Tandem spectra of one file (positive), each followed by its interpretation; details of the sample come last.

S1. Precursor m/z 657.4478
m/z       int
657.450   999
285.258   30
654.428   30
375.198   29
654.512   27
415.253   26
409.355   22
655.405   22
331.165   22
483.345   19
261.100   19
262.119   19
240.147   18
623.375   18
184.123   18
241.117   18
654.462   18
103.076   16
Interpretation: Ion formula probably C34H66NaO10+. Another ion of the same compound would help confirm this. tR 459 s.

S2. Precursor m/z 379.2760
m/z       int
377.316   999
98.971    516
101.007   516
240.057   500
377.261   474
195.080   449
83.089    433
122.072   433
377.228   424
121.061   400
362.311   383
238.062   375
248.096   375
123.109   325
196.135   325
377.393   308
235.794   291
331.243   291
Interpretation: Ion formula probably C21H40NaO4+. Another ion of the same compound would help confirm this. tR 441 s.

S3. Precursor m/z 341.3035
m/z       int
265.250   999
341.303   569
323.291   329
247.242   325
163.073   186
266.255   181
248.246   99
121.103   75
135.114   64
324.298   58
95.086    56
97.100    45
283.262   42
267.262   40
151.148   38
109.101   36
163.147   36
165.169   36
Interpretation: Losses from the precursor: H2O to 323.291. Ion C21H41O3+, likely [M+H]+ of C21H40O3; structure open. Class: Fatty Acyls. Confidence 0.93. tR 477 s.

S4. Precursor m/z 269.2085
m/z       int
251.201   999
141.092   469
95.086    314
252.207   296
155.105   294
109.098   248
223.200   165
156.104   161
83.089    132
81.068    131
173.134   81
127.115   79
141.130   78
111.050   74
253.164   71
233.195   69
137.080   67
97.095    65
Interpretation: Losses from the precursor: H2O to 251.201. Ion formula probably C16H29O3+. Confidence 0.61. tR 341 s.

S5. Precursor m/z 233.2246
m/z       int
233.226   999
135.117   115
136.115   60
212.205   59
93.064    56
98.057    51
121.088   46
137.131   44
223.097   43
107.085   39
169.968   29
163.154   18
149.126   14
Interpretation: Ion formula probably C17H29+. Possibly formed in the source. tR 388 s.

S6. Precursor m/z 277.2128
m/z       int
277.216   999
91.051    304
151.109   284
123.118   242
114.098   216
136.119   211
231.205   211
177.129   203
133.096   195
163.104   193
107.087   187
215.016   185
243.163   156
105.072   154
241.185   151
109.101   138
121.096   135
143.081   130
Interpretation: Ion formula probably C18H29O2+. A better scan would help confirm this. Some main peaks are unassigned, so the spectrum may be mixed. tR 370 s.

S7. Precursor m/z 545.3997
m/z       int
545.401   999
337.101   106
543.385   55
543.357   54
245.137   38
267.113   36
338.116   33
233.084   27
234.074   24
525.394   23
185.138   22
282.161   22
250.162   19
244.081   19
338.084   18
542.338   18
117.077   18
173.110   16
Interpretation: Losses from the precursor: HF to 525.394. tR 421 s.

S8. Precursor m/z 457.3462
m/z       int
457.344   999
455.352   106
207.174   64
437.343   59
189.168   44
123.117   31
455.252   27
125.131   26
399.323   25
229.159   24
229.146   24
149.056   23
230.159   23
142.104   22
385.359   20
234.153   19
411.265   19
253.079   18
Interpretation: Losses from the precursor: HF to 437.343. Fragments with one fitting formula: 125.131 C9H17+. tR 413 s.

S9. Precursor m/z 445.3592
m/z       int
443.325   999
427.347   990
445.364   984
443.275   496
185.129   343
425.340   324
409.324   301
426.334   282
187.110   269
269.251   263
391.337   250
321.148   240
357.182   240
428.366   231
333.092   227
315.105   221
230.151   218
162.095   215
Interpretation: Losses from the precursor: H2O to 427.347. tR 466 s.

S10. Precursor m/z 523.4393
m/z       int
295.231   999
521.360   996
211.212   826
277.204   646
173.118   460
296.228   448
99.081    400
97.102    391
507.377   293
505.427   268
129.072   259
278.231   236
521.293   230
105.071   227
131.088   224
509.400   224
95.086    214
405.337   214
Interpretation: Losses from the precursor: H2O to 505.427. Fragments with one fitting formula: 97.102 C7H13+. tR 474 s.

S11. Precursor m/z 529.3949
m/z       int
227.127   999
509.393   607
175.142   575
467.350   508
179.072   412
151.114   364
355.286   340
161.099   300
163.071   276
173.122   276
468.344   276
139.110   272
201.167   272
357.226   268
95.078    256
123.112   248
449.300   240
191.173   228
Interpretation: Losses from the precursor: HF to 509.393. tR 476 s.

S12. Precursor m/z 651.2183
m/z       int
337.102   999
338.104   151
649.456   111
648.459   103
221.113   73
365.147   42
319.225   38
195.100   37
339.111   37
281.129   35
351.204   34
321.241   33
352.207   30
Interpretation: Ion formula probably C36H36NaO10+. Confidence 0.82. tR 441 s.

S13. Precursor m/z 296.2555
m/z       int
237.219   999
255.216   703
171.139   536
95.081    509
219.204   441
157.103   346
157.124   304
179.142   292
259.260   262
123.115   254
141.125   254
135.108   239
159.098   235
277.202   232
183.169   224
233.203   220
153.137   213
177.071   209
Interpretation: Ion formula probably C18H34NO2+. A better scan would help confirm this. Some main peaks are unassigned, so the spectrum may be mixed. tR 428 s.

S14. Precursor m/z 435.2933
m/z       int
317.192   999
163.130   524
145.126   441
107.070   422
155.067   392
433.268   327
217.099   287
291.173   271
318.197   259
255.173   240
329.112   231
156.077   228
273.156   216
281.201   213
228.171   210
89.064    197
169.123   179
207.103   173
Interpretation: Composition C22H43O8+; not identified further. A better scan would help confirm this. Some main peaks are unassigned, so the spectrum may be mixed. tR 360 s.

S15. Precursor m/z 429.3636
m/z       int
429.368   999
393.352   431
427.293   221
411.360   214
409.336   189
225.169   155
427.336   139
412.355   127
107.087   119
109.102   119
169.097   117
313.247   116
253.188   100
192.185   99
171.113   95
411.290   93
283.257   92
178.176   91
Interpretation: Fragments with one fitting formula: 109.102 C8H13+, 107.087 C8H11+. tR 452 s.

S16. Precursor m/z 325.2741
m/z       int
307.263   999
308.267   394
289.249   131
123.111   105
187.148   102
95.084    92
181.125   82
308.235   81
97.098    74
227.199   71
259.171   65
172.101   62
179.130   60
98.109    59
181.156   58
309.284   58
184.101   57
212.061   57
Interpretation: Losses from the precursor: H2O to 307.263. Ion formula probably C20H37O3+. Confidence 0.60. tR 416 s.
Structure candidates for C20H36O3 [M+H]+, most likely first: CC(CCC1C(C)(O)CCC2C(C)(C)CCCC21C)CC(=O)O 43% | something else 57%

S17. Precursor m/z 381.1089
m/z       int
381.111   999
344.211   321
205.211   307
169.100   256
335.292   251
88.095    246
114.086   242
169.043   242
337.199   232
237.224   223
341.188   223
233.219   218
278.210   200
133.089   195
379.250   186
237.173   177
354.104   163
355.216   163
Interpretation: Ion formula probably C20H22KO5+. Another ion of the same compound would help confirm this. Some main peaks are unassigned, so the spectrum may be mixed. tR 370 s.

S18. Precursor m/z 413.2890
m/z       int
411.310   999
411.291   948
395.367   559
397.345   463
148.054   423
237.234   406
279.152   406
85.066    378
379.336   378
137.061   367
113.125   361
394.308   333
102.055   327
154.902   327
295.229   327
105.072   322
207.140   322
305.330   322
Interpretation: Fragments with one fitting formula: 102.055 C4H8NO2+. tR 411 s.

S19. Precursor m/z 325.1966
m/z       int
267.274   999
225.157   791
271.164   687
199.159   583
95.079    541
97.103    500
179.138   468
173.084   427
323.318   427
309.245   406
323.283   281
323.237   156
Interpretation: Losses from the precursor: 3 H2O to 271.164, C6H10O4 to 179.138. tR 486 s.

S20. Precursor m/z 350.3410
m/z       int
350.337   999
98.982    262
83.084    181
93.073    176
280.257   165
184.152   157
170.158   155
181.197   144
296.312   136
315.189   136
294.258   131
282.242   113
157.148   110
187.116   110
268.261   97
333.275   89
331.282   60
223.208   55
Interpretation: Losses from the precursor: 3 H2O to 296.312. Fragments with one fitting formula: 83.084 C6H11+. tR 474 s.

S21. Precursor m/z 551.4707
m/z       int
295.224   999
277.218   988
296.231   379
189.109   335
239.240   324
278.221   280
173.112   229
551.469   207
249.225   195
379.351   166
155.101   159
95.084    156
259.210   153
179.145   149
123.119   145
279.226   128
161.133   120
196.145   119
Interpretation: Ion C34H63O5+, likely [M+H]+ of C34H62O5; structure open. Confidence 0.81. tR 499 s.

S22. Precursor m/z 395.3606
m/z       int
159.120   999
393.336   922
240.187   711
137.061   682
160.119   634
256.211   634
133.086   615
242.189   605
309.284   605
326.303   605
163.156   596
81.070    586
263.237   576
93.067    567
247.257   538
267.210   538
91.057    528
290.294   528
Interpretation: Fragments with one fitting formula: 163.156 C6H19N4O+. tR 485 s.

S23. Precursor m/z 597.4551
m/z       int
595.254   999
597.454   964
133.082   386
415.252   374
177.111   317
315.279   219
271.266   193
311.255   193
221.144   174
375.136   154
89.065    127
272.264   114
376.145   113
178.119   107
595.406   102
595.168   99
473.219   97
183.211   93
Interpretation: Ion formula probably C31H65O10+. tR 409 s.

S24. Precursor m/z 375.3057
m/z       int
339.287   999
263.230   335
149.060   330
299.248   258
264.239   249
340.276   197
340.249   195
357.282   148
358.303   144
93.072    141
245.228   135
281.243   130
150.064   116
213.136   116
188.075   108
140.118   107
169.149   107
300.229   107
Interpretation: Losses from the precursor: 2 H2O to 339.287. Fragments with one fitting formula: 93.072 C7H9+. tR 347 s.

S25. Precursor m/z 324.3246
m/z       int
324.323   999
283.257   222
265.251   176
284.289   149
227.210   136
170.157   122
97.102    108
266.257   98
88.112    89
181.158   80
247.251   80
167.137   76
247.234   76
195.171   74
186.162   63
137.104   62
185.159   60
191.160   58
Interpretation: Losses from the precursor: C3H9N to 265.251. Fragments with one fitting formula: 97.102 C7H13+, 88.112 C5H14N+. tR 466 s.

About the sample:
Source given for the study: environmental samples
Acquired on: maXis
Setting: semi-arid steppe facility
Treatment: cadaver decomposition
Material: soil swab near human cadaver
Method: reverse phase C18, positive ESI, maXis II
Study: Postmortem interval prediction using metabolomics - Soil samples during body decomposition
